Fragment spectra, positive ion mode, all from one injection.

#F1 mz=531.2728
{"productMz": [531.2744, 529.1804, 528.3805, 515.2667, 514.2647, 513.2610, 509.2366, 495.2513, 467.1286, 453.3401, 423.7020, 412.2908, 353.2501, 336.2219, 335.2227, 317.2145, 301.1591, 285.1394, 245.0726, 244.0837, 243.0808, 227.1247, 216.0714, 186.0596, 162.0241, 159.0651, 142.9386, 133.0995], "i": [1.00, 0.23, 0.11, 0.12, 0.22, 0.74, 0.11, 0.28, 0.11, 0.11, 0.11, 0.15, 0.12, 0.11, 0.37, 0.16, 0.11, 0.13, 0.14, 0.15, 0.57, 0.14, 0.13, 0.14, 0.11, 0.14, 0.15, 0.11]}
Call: Tentative composition C33H39O6+. A better scan would help confirm this. RT = 4.4 min

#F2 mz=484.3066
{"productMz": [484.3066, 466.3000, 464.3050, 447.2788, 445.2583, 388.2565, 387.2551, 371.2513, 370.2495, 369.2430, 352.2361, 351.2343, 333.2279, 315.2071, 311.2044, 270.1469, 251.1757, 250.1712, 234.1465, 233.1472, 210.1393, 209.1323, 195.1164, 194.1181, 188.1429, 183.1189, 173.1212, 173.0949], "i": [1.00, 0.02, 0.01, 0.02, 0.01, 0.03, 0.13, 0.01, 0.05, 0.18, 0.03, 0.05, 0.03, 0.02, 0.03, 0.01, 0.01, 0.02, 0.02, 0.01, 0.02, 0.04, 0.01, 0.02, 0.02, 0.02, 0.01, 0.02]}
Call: Tentative composition C29H42NO5+. Confidence 0.57. RT = 4.4 min.
Peak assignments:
  173.0949: C12H13O+
  188.1429: C13H18N+
  195.1164: C15H15+
  209.1323: C16H17+
  210.1393: C16H18+•
  250.1712: C19H22+•
  270.1469: C17H20NO2+
  333.2279: C20H31NO3+•
  369.2430: C27H31N+•
  370.2495: C24H34O3+•
  387.2551: C27H33NO+•
  484.3066: C29H42NO5+ precursor

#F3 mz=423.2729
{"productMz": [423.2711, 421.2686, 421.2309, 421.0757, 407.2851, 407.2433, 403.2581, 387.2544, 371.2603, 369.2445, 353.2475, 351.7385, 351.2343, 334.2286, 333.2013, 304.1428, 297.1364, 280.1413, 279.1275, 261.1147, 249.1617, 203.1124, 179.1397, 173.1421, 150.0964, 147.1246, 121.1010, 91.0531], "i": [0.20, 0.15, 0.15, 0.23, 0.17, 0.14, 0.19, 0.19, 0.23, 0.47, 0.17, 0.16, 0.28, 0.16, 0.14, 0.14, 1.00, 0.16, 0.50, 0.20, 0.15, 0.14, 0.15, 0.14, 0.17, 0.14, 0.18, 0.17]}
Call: Composition C24H39O6+; not identified further. A better scan would help confirm this. Some main peaks are unassigned, so the spectrum may be mixed. RT = 4.4 min

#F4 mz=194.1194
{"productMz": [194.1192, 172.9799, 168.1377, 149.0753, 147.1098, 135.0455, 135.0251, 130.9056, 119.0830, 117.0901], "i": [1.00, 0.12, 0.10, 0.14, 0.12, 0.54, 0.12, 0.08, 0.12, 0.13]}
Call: Neutral losses: C3H9N to 135.0455. Formula: undetermined. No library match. RT = 4.4 min

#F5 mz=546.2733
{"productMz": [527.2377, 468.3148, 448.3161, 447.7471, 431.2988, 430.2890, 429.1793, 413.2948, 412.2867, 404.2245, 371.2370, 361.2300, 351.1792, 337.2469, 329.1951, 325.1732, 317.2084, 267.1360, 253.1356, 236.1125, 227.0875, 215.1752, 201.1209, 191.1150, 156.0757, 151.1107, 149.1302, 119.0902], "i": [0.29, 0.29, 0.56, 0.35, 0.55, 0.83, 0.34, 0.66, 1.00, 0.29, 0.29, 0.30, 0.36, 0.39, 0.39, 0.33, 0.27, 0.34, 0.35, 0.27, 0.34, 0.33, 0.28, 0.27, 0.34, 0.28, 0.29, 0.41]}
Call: Tentative composition C26H44NO9S+. A better scan would help confirm this. RT = 4.4 min

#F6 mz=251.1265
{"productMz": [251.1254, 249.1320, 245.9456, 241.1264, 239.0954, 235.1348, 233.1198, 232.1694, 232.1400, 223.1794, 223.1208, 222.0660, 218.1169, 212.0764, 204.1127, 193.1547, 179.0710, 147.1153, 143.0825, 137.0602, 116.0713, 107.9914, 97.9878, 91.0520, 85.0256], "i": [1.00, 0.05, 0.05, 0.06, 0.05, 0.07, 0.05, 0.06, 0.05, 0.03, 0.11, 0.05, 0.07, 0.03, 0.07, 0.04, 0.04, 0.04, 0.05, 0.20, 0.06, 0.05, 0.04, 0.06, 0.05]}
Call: Tentative composition C12H20NaO4+. A better scan would help confirm this. RT = 4.4 min

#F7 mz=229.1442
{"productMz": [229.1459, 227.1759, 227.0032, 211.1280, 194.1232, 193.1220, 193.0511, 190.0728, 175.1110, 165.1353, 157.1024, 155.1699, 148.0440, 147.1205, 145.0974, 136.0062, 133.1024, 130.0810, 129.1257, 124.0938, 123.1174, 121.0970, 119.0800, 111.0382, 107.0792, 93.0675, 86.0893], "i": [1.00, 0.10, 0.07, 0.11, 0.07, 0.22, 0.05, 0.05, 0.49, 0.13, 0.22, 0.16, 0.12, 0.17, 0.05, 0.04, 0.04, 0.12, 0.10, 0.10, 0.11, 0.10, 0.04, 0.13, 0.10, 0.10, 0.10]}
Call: Neutral losses: 2 H2O to 193.1220, 3 H2O to 175.1110. By mass alone: 121.0970 C4H13N2O2+. Formula: undetermined. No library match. RT = 4.3 min

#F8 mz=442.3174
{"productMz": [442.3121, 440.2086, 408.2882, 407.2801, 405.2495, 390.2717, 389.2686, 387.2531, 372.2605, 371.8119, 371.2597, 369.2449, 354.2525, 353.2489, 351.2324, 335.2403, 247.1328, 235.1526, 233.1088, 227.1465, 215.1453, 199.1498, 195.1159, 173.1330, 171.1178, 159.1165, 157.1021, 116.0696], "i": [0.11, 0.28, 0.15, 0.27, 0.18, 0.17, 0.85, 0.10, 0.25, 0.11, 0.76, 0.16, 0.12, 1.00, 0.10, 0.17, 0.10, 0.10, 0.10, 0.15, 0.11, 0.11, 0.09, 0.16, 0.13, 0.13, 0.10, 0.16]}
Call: Ion C24H44NO6+, likely [M+NH4]+ of C24H40O6; structure open. RT = 4.4 min

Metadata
Species: Mus musculus
Mass spectrometer: maXis
Preparation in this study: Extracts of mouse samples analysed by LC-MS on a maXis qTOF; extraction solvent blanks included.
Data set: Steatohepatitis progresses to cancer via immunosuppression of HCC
